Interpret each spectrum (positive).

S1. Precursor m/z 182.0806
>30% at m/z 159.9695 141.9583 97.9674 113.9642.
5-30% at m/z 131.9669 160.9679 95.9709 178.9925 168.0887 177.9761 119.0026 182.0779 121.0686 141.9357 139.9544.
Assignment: Ion formula probably C9H12NO3+. Much of the strong signal is not assigned to this ion. RT = 1.2 min

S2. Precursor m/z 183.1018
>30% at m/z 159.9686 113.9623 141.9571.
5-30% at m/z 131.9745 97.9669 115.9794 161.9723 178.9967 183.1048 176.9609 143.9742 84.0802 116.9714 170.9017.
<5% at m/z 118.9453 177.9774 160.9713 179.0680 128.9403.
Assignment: Likely inorganic or metal-containing ion. RT = 1.3 min

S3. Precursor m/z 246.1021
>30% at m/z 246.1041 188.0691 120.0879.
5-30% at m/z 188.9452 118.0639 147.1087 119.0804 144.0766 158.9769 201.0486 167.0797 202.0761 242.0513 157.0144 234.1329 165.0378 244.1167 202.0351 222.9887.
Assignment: Low-mass fragments fit 119.0804 C4H11N2O2+, 118.0639 C8H8N+. Formula: undetermined. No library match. RT = 1.8 min

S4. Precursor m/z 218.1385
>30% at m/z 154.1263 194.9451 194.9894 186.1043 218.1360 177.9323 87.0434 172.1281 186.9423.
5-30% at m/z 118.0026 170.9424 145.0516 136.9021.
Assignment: Ion formula probably C10H20NO4+. RT = 1.8 min

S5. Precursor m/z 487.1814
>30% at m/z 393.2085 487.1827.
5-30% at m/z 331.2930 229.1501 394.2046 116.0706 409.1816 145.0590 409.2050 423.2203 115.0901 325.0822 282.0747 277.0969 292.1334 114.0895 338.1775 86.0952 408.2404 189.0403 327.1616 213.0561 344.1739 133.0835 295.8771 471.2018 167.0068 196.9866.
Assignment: Low-mass fragments fit 116.0706 C5H10NO2+, 86.0952 C5H12N+. Formula: undetermined. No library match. RT = 2.3 min

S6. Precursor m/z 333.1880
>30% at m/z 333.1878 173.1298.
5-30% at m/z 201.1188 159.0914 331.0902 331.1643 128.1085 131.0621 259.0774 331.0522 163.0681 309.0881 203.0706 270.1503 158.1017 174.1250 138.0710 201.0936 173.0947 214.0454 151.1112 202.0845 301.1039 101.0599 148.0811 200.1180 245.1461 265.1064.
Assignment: Low-mass fragments fit 151.1112 C10H15O+, 101.0599 C5H9O2+. Formula: undetermined. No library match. RT = 2.7 min

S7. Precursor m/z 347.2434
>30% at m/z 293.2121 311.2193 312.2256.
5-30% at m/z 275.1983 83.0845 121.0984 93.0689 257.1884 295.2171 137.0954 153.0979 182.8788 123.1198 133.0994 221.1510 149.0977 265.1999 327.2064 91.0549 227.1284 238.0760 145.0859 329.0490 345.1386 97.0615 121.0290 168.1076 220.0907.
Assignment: Ion formula probably C18H35O6+. RT = 4.0 min

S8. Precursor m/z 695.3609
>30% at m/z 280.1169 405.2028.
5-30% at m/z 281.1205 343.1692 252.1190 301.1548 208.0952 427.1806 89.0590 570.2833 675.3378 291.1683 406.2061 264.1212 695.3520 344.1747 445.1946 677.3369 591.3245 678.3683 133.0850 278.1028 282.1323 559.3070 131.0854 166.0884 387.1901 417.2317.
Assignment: Ion formula probably C31H60KO14+. This ion alone may not settle the call. RT = 4.1 min

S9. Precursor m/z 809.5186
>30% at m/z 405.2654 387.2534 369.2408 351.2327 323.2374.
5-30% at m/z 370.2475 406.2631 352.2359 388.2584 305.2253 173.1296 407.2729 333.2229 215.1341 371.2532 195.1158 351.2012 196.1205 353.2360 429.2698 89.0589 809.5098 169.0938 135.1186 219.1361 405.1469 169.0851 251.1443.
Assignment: Composition C48H73O10+; not identified further. This scan alone may not settle the call. RT = 4.1 min

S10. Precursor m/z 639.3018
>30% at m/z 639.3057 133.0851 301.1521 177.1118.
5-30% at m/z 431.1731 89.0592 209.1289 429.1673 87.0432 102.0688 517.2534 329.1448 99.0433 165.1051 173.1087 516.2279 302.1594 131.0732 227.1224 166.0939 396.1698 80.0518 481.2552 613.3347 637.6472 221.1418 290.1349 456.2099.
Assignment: Low-mass fragments fit 89.0592 C4H9O2+, 87.0432 C4H7O2+. Often a marker: 89.0592 (polyethylene glycol unit); isomers are possible. Formula: undetermined. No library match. RT = 4.3 min

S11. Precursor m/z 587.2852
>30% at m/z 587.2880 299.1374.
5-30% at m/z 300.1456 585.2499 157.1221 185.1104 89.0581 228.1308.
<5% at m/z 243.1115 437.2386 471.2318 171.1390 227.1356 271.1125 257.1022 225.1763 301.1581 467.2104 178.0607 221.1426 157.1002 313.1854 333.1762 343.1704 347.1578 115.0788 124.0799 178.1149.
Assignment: Low-mass fragments fit 157.1221 C9H17O2+, 157.1002 C12H13+. Formula: undetermined. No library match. RT = 4.7 min

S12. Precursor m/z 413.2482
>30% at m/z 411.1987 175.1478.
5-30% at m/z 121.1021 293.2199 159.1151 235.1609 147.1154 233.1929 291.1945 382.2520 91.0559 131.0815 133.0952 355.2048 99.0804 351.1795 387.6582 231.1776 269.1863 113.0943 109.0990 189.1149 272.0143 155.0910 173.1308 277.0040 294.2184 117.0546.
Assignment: Low-mass fragments fit 173.1308 C13H17+, 159.1151 C12H15+, 147.1154 C11H15+, 117.0546 C5H9O3+, 99.0804 C6H11O+. Formula: undetermined. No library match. RT = 5.3 min

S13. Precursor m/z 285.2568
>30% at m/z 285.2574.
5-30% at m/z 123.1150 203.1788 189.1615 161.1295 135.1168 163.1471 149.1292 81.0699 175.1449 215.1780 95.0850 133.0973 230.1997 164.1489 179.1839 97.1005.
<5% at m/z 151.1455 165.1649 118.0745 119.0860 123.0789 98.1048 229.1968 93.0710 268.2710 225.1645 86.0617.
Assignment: Ion formula probably C21H33+. RT = 5.5 min

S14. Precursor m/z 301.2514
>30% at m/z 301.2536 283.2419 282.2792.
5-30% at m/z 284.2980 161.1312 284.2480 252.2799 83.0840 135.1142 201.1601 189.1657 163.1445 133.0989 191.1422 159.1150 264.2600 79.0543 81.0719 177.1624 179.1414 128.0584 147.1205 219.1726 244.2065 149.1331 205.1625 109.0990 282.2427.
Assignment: Low-mass fragments fit 161.1312 C12H17+, 79.0543 C6H7+. Formula: undetermined. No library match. RT = 6.0 min

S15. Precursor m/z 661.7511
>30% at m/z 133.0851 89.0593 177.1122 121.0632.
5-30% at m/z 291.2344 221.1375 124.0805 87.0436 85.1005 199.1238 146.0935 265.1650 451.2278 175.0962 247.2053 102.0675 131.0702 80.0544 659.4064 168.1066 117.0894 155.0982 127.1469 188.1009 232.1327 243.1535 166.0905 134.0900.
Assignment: Low-mass fragments fit 131.0702 C6H11O3+, 127.1469 C9H19+, 89.0593 C4H9O2+, 87.0436 C4H7O2+, 85.1005 C6H13+. Often a marker: 89.0593 (polyethylene glycol unit); isomers are possible. Formula: undetermined. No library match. RT = 6.1 min

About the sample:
Sample origin: Homo sapiens
Instrument: maXis impact HD
Preparation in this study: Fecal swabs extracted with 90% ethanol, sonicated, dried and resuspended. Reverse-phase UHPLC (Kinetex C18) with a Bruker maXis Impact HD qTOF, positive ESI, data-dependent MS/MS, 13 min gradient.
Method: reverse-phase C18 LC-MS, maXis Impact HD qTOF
Extract: 90% ethanol-water
Material: stool (fecal swab)
Dataset: American Gut Phase 1 - Metabolomics
